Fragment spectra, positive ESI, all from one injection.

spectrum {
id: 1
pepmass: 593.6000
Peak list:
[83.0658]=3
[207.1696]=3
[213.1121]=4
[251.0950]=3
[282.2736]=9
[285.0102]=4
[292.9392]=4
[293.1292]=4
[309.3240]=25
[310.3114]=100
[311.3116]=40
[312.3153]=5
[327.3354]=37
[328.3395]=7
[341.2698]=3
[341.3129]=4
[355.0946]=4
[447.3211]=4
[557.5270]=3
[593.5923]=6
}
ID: Best ion formula, uncertain: C38H77N2O2+. A better scan would help confirm this. Retention time: 6.5 min.

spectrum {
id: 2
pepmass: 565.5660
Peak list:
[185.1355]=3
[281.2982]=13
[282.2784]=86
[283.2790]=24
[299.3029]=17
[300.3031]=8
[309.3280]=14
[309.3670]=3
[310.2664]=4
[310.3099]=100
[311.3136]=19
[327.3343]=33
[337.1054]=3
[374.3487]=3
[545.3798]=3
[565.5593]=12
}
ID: [M+H]+ of C36H72N2O2; probably N-[2-(hexadecanoylamino)ethyl]octadecanamide, CCCCCCCCCCCCCCCCCC(=O)NCCNC(=O)CCCCCCCCCCCCCCC or a near isomer. Estimated probability 0.73. Retention time: 6.5 min.
Structure candidates for C36H72N2O2 [M+H]+, most likely first: N-[2-(hexadecanoylamino)ethyl]octadecanamide, CCCCCCCCCCCCCCCCCC(=O)NCCNC(=O)CCCCCCCCCCCCCCC 0.73; other 0.27
Peak assignments: 282.2784 C18H36NO+; 299.3029 C18H39N2O+; 310.3099 C20H40NO+; 327.3343 C20H43N2O+; 565.5593 C36H73N2O2+ (precursor)

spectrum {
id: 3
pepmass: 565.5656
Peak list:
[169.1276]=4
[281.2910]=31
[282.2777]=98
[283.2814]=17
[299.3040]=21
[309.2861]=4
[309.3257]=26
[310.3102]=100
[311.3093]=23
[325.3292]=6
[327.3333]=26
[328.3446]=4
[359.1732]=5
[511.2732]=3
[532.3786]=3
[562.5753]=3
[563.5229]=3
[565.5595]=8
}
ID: [M+H]+ of C36H72N2O2; probably N-[2-(hexadecanoylamino)ethyl]octadecanamide, CCCCCCCCCCCCCCCCCC(=O)NCCNC(=O)CCCCCCCCCCCCCCC or a near isomer. Likely class: Fatty Acyls. Estimated probability 0.73. Retention time: 6.5 min.
Structure candidates for C36H72N2O2 [M+H]+, most likely first: N-[2-(hexadecanoylamino)ethyl]octadecanamide, CCCCCCCCCCCCCCCCCC(=O)NCCNC(=O)CCCCCCCCCCCCCCC 0.73; other 0.27
Peak assignments: 281.2910 C18H37N2+; 282.2777 C18H36NO+; 299.3040 C18H39N2O+; 309.3257 C20H41N2+; 310.3102 C20H40NO+; 327.3333 C20H43N2O+; 565.5595 C36H73N2O2+ (precursor)

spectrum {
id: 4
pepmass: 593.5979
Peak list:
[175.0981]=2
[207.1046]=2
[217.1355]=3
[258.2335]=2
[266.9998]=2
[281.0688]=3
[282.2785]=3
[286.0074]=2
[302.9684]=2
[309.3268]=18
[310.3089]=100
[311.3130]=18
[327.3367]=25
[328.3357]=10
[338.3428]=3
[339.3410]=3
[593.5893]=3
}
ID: [M+H]+ of C38H76N2O2; probably CCCCCCCCCCCCCCCCCC(=O)NCCNC(=O)CCCCCCCCCCCCCCCCC or a near isomer. Estimated probability 0.75. Retention time: 6.6 min.
Structure candidates for C38H76N2O2 [M+H]+, most likely first: CCCCCCCCCCCCCCCCCC(=O)NCCNC(=O)CCCCCCCCCCCCCCCCC 0.75; other 0.25
Peak assignments: 309.3268 C20H41N2+; 310.3089 C20H40NO+; 327.3367 C20H43N2O+; 593.5893 C38H77N2O2+ (precursor)

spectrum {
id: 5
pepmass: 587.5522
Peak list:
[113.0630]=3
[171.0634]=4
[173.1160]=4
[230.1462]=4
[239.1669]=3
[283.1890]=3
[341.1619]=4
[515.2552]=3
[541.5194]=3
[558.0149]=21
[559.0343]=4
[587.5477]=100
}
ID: The ion is C36H72N2NaO2+. This ion alone may not settle the call. Retention time: 6.7 min.

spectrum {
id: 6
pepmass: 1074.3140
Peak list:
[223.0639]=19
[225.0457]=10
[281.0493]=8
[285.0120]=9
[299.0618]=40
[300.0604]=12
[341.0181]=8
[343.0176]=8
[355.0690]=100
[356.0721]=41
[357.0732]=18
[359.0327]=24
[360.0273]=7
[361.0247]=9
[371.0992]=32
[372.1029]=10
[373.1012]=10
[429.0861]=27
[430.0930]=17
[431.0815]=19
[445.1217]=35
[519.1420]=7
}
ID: Reads as siloxane background ion. Estimated probability 0.95. Retention time: 6.7 min.

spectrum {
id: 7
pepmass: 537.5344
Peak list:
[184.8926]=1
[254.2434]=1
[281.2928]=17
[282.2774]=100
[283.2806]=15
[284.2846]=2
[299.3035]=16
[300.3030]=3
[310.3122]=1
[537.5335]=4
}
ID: Tentatively N-[2-(hexadecanoylamino)ethyl]hexadecanamide, CCCCCCCCCCCCCCCC(=O)NCCNC(=O)CCCCCCCCCCCCCCC or a related isomer (C34H68N2O2, [M+H]+). Estimated probability 0.68. Retention time: 6.9 min.
Structure candidates for C34H68N2O2 [M+H]+, most likely first: N-[2-(hexadecanoylamino)ethyl]hexadecanamide, CCCCCCCCCCCCCCCC(=O)NCCNC(=O)CCCCCCCCCCCCCCC 0.68; other 0.32
Peak assignments: 281.2928 C18H37N2+; 282.2774 C18H36NO+; 299.3035 C18H39N2O+; 537.5335 C34H69N2O2+ (precursor)

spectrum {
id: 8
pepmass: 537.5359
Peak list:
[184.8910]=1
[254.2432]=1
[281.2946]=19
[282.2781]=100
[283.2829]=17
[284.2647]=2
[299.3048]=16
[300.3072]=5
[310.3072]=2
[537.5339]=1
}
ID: Tentatively N-[2-(hexadecanoylamino)ethyl]hexadecanamide, CCCCCCCCCCCCCCCC(=O)NCCNC(=O)CCCCCCCCCCCCCCC or a related isomer (C34H68N2O2, [M+H]+). Estimated probability 0.68. Retention time: 7.0 min.
Structure candidates for C34H68N2O2 [M+H]+, most likely first: N-[2-(hexadecanoylamino)ethyl]hexadecanamide, CCCCCCCCCCCCCCCC(=O)NCCNC(=O)CCCCCCCCCCCCCCC 0.68; other 0.32
Peak assignments: 281.2946 C18H37N2+; 282.2781 C18H36NO+; 299.3048 C18H39N2O+; 537.5339 C34H69N2O2+ (precursor)

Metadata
Organism: Staphylococcus aureus
Acquired on: impact
Study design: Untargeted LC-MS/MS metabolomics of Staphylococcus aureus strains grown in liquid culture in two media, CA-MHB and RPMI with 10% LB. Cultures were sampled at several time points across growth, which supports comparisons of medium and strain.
Method: positive polarity, MS2
Medium: RPMI + 10% LB
Time: 2.0 h
Strain: LAC
Dataset: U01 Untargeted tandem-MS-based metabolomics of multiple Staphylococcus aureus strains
